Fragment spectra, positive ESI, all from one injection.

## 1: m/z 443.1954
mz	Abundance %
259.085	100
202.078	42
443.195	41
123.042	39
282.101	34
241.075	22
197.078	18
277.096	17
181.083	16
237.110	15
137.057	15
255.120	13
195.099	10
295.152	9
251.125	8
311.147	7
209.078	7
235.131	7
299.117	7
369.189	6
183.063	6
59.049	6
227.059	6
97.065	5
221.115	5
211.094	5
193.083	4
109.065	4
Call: Low-mass fragments fit 97.065 C6H9O+, 59.049 C3H7O+. No formula scored well. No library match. RT 6.6 min.

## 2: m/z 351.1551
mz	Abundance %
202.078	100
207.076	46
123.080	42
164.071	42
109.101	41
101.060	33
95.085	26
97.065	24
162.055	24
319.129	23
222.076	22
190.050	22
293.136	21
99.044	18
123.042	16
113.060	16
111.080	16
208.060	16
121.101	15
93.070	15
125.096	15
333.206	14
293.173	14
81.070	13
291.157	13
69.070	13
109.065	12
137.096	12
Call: Tentative composition C17H23N2O6+. A better scan would help confirm this. RT 6.5 min.
Assigned peaks: 69.070: C5H9+; 81.070: C6H9+; 93.070: C7H9+; 95.085: C7H11+; 97.065: C6H9O+; 99.044: C5H7O2+; 101.060: C5H9O2+; 109.065: C7H9O+; 109.101: C8H13+; 111.080: C7H11O+; 113.060: C6H9O2+; 162.055: C9H8NO2+; 164.071: C9H10NO2+; 190.050: C10H8NO3+; 207.076: C10H11N2O3+; 208.060: C10H10NO4+; 222.076: C11H12NO4+; 319.129: C16H19N2O5+ (loss of CH4O)

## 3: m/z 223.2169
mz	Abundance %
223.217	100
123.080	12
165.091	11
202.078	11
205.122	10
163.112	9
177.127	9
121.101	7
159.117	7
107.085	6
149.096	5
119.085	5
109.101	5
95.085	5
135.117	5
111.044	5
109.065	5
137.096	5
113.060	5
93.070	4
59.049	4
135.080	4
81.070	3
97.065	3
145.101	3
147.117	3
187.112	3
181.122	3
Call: Low-mass fragments fit 135.117 C10H15+, 109.101 C8H13+, 107.085 C8H11+, 95.085 C7H11+, 93.070 C7H9+, 81.070 C6H9+. No formula scored well. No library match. RT 6.8 min.

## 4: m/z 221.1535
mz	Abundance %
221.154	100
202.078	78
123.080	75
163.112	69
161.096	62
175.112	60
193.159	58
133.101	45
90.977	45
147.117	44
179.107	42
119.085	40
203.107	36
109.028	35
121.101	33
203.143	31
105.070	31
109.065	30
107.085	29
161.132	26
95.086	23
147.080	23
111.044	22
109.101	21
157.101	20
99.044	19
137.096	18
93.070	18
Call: The ion is C14H21O2+. RT 6.7 min.
Assigned peaks: 93.070: C7H9+; 95.086: C7H11+; 99.044: C5H7O2+; 105.070: C8H9+; 107.085: C8H11+; 109.028: C6H5O2+; 109.065: C7H9O+; 109.101: C8H13+; 111.044: C6H7O2+; 119.085: C9H11+; 133.101: C10H13+ (loss of C4H8O2); 147.080: C10H11O+ (loss of C4H10O); 147.117: C11H15+ (loss of C3H6O2); 157.101: C12H13+ (loss of C2H8O2); 161.096: C11H13O+ (loss of C3H8O); 161.132: C12H17+ (loss of C2H4O2); 163.112: C11H15O+ (loss of C3H6O); 175.112: C12H15O+ (loss of C2H6O); 179.107: C11H15O2+ (loss of C3H6); 193.159: C13H21O+ (loss of CO); 203.143: C14H19O+ (loss of H2O); 221.154: precursor

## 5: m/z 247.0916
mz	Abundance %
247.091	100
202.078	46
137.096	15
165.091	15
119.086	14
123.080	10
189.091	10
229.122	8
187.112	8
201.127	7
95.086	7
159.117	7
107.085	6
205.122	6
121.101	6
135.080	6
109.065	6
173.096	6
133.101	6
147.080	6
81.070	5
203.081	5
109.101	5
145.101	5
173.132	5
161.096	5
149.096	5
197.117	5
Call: Low-mass fragments fit 159.117 C12H15+, 145.101 C11H13+, 135.080 C9H11O+, 133.101 C10H13+, 119.086 C9H11+, 109.065 C7H9O+, 107.085 C8H11+, 95.086 C7H11+, 81.070 C6H9+. No formula scored well. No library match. RT 6.6 min.

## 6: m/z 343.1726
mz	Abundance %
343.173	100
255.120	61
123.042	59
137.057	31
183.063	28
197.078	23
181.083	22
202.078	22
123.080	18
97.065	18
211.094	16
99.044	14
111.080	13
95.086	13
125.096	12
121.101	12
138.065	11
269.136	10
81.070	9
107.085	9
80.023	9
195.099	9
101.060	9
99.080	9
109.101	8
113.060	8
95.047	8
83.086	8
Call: Tentative composition C15H28NaO7+. RT 6.5 min.
Assigned peaks: 81.070: C6H9+; 83.086: C6H11+; 95.047: C4H8NaO+; 95.086: C7H11+; 97.065: C6H9O+; 99.044: C5H7O2+; 99.080: C6H11O+; 101.060: C5H9O2+; 107.085: C8H11+; 109.101: C8H13+; 111.080: C7H11O+; 113.060: C6H9O2+; 123.042: C5H8NaO2+; 137.057: C6H10NaO2+; 181.083: C8H14NaO3+; 183.063: C7H12NaO4+; 195.099: C9H16NaO3+; 197.078: C8H14NaO4+; 211.094: C9H16NaO4+; 255.120: C11H20NaO5+ (loss of C4H8O2); 269.136: C12H22NaO5+ (loss of C3H6O2); 343.173: precursor

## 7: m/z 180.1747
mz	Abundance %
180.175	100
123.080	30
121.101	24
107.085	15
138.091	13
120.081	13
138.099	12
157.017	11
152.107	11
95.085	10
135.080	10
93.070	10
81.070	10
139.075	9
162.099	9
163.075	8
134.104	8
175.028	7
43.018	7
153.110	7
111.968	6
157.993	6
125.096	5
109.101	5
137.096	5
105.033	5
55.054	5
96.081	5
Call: Tentative composition C12H22N+. A better scan would help confirm this. RT 6.8 min.

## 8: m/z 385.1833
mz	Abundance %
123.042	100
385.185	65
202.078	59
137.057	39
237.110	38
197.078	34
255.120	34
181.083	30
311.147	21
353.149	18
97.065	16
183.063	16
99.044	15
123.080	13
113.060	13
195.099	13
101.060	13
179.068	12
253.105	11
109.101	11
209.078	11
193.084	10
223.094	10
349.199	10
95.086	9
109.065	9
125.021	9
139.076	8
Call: Tentative composition C17H30NaO8+. RT 6.8 min.
Assigned peaks: 95.086: C7H11+; 97.065: C6H9O+; 99.044: C5H7O2+; 101.060: C5H9O2+; 109.065: C7H9O+; 109.101: C8H13+; 113.060: C6H9O2+; 123.042: C5H8NaO2+; 125.021: C4H6NaO3+; 137.057: C6H10NaO2+; 139.076: C8H11O2+; 179.068: C8H12NaO3+; 181.083: C8H14NaO3+; 183.063: C7H12NaO4+; 193.084: C9H14NaO3+; 195.099: C9H16NaO3+; 197.078: C8H14NaO4+; 209.078: C9H14NaO4+; 223.094: C10H16NaO4+; 237.110: C11H18NaO4+; 253.105: C11H18NaO5+; 255.120: C11H20NaO5+; 311.147: C14H24NaO6+ (loss of C3H6O2); 385.185: precursor

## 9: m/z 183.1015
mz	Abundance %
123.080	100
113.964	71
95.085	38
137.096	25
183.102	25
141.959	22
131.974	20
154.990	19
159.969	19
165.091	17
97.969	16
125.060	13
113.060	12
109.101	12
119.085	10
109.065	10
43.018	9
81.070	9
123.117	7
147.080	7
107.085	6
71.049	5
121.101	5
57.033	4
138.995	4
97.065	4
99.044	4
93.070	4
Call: Ion C10H15O3+, likely [M+H]+ of C10H14O3; structure open. RT 6.8 min.
Assigned peaks: 43.018: C2H3O+; 57.033: C3H5O+; 71.049: C4H7O+; 81.070: C6H9+; 95.085: C7H11+ (loss of C3H4O3); 97.065: C6H9O+ (loss of C4H6O2); 107.085: C8H11+ (loss of C2H4O3); 109.065: C7H9O+ (loss of C3H6O2); 109.101: C8H13+ (loss of C2H2O3); 113.060: C6H9O2+ (loss of C4H6O); 119.085: C9H11+ (loss of CH2O2 + H2O); 125.060: C7H9O2+ (loss of C3H6O); 147.080: C10H11O+ (loss of 2 H2O); 165.091: C10H13O2+ (loss of H2O); 183.102: precursor

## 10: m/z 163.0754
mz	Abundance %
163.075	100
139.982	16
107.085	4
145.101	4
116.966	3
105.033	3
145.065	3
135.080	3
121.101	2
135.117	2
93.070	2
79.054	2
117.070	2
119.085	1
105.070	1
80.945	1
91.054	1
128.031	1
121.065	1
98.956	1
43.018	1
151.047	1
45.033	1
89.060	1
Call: The ion is C10H11O2+. A better scan would help confirm this. RT 6.7 min.

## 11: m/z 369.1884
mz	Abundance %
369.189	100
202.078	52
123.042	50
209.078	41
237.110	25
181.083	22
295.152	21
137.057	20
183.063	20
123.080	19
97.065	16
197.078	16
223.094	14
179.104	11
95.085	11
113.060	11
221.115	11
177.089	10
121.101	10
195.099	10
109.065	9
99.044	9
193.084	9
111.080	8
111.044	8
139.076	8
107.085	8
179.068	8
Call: Ion C17H30NaO7+, likely [M+Na]+ of C17H30O7; structure open. A better scan would help confirm this. RT 6.8 min.
Assigned peaks: 95.085: C7H11+; 97.065: C6H9O+; 99.044: C5H7O2+; 107.085: C8H11+; 109.065: C7H9O+; 111.044: C6H7O2+; 111.080: C7H11O+; 113.060: C6H9O2+; 123.042: C5H8NaO2+; 137.057: C6H10NaO2+; 139.076: C8H11O2+; 177.089: C9H14NaO2+; 179.068: C8H12NaO3+; 179.104: C9H16NaO2+; 181.083: C8H14NaO3+; 183.063: C7H12NaO4+; 193.084: C9H14NaO3+; 195.099: C9H16NaO3+; 197.078: C8H14NaO4+; 209.078: C9H14NaO4+; 221.115: C11H18NaO3+; 223.094: C10H16NaO4+; 237.110: C11H18NaO4+; 295.152: C14H24NaO5+ (loss of C3H6O2); 369.189: precursor

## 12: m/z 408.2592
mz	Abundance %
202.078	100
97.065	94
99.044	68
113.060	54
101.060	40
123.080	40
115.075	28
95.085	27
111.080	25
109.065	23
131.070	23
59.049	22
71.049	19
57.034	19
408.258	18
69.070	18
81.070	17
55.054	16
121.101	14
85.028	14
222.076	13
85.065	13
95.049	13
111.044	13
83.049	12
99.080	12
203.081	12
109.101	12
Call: Ion C19H38NO8+, likely [M+NH4]+ of C19H34O8; structure open. RT 6.5 min.
Assigned peaks: 55.054: C4H7+; 57.034: C3H5O+; 59.049: C3H7O+; 69.070: C5H9+; 71.049: C4H7O+; 81.070: C6H9+; 83.049: C5H7O+; 85.028: C4H5O2+; 85.065: C5H9O+; 95.049: C6H7O+; 95.085: C7H11+; 97.065: C6H9O+; 99.044: C5H7O2+; 99.080: C6H11O+; 101.060: C5H9O2+; 109.065: C7H9O+; 109.101: C8H13+; 111.044: C6H7O2+; 111.080: C7H11O+; 113.060: C6H9O2+; 115.075: C6H11O2+; 131.070: C6H11O3+; 222.076: C11H12NO4+; 408.258: precursor

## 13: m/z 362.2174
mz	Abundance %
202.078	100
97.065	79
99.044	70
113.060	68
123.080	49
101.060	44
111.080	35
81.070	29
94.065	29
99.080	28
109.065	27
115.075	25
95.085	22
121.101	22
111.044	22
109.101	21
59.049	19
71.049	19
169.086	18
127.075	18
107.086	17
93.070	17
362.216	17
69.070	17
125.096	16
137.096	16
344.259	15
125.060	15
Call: Tentative composition C17H32NO7+. RT 6.7 min.
Assigned peaks: 59.049: C3H7O+; 69.070: C5H9+; 71.049: C4H7O+; 81.070: C6H9+; 93.070: C7H9+; 95.085: C7H11+; 97.065: C6H9O+; 99.044: C5H7O2+; 99.080: C6H11O+; 101.060: C5H9O2+; 107.086: C8H11+; 109.065: C7H9O+; 109.101: C8H13+; 111.044: C6H7O2+; 111.080: C7H11O+; 113.060: C6H9O2+; 115.075: C6H11O2+; 125.060: C7H9O2+; 127.075: C7H11O2+; 169.086: C9H13O3+; 362.216: precursor

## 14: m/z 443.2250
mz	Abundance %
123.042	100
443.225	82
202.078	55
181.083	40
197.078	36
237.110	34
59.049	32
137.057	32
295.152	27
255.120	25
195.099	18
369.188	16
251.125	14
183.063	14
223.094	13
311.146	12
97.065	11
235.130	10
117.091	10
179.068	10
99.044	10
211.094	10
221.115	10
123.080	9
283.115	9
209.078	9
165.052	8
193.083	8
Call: Ion C20H36NaO9+, likely [M+Na]+ of C20H36O9; structure open. RT 6.5 min.
Assigned peaks: 59.049: C3H7O+; 97.065: C6H9O+; 99.044: C5H7O2+; 117.091: C6H13O2+; 123.042: C5H8NaO2+; 137.057: C6H10NaO2+; 165.052: C7H10NaO3+; 179.068: C8H12NaO3+; 181.083: C8H14NaO3+; 183.063: C7H12NaO4+; 193.083: C9H14NaO3+; 195.099: C9H16NaO3+; 197.078: C8H14NaO4+; 209.078: C9H14NaO4+; 211.094: C9H16NaO4+; 221.115: C11H18NaO3+; 223.094: C10H16NaO4+; 235.130: C12H20NaO3+; 237.110: C11H18NaO4+; 251.125: C12H20NaO4+; 255.120: C11H20NaO5+; 283.115: C12H20NaO6+; 295.152: C14H24NaO5+; 311.146: C14H24NaO6+; 369.188: C17H30NaO7+ (loss of C3H6O2); 443.225: precursor

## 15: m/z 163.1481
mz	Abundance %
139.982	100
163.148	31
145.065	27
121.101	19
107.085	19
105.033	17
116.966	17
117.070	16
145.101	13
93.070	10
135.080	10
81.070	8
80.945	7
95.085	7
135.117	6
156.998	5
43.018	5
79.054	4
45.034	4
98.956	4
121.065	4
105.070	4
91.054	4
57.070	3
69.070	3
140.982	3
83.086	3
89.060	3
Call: The ion is C12H19+. A better scan would help confirm this. RT 6.8 min.

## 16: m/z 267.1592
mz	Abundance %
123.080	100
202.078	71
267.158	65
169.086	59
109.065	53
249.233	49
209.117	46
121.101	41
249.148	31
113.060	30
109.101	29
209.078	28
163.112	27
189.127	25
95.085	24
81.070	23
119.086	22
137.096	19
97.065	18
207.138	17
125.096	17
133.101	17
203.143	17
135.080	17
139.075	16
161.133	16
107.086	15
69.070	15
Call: Ion C15H23O4+, likely [M+H]+ of C15H22O4; structure open. RT 6.5 min.
Assigned peaks: 69.070: C5H9+; 81.070: C6H9+; 95.085: C7H11+; 97.065: C6H9O+; 107.086: C8H11+; 109.065: C7H9O+; 109.101: C8H13+; 113.060: C6H9O2+; 119.086: C9H11+; 133.101: C10H13+; 135.080: C9H11O+; 139.075: C8H11O2+; 161.133: C12H17+; 163.112: C11H15O+; 169.086: C9H13O3+ (loss of C6H10O); 189.127: C13H17O+ (loss of C2H6O3); 203.143: C14H19O+ (loss of CH2O2 + H2O); 207.138: C13H19O2+ (loss of C2H4O2); 209.117: C12H17O3+ (loss of C3H6O); 249.148: C15H21O3+ (loss of H2O); 267.158: precursor

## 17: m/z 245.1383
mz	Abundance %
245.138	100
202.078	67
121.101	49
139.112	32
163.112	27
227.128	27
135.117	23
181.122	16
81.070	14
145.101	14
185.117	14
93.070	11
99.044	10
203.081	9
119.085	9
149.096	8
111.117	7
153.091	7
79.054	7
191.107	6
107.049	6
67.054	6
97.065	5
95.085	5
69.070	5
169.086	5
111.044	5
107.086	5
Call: Ion C12H21O5+, likely [M+H]+ of C12H20O5; structure open. RT 6.7 min.
Assigned peaks: 67.054: C5H7+; 69.070: C5H9+; 79.054: C6H7+; 81.070: C6H9+; 93.070: C7H9+; 95.085: C7H11+; 97.065: C6H9O+; 99.044: C5H7O2+; 107.049: C7H7O+; 107.086: C8H11+; 111.044: C6H7O2+; 111.117: C8H15+; 119.085: C9H11+; 135.117: C10H15+; 139.112: C9H15O+; 145.101: C11H13+; 149.096: C10H13O+ (loss of C2H8O4); 153.091: C9H13O2+ (loss of C3H8O3); 163.112: C11H15O+ (loss of CH6O4); 169.086: C9H13O3+ (loss of C3H8O2); 181.122: C11H17O2+ (loss of CH2O2 + H2O); 185.117: C10H17O3+ (loss of C2H4O2); 191.107: C12H15O2+ (loss of 3 H2O); 227.128: C12H19O4+ (loss of H2O); 245.138: precursor

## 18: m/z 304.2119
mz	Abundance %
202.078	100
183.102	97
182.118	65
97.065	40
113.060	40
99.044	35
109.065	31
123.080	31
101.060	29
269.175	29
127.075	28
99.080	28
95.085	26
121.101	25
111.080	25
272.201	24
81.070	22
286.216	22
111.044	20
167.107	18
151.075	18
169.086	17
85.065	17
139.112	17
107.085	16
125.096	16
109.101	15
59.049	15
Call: Tentative composition C15H30NO5+. Another ion of the same compound would help confirm this. RT 6.7 min.
Assigned peaks: 59.049: C3H7O+; 81.070: C6H9+; 85.065: C5H9O+; 95.085: C7H11+; 97.065: C6H9O+; 99.044: C5H7O2+; 99.080: C6H11O+; 101.060: C5H9O2+; 107.085: C8H11+; 109.065: C7H9O+; 109.101: C8H13+; 111.044: C6H7O2+; 111.080: C7H11O+; 113.060: C6H9O2+; 127.075: C7H11O2+; 139.112: C9H15O+; 151.075: C9H11O2+; 167.107: C10H15O2+; 269.175: C15H25O4+ (loss of H2O + NH3)

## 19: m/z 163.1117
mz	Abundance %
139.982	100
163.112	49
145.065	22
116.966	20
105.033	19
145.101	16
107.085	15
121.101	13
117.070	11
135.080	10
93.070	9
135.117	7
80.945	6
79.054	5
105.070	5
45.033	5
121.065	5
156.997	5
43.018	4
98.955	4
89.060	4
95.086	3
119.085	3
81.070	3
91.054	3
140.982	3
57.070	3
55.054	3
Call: Tentative composition C11H15O+. RT 6.8 min.

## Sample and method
Source given for the study: environmental samples
Preparation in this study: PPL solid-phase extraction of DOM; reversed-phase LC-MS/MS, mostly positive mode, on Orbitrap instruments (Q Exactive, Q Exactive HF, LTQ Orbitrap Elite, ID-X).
Run details: material: algae extract; method: laboratory 19; extract: PPL solid-phase extraction
Project: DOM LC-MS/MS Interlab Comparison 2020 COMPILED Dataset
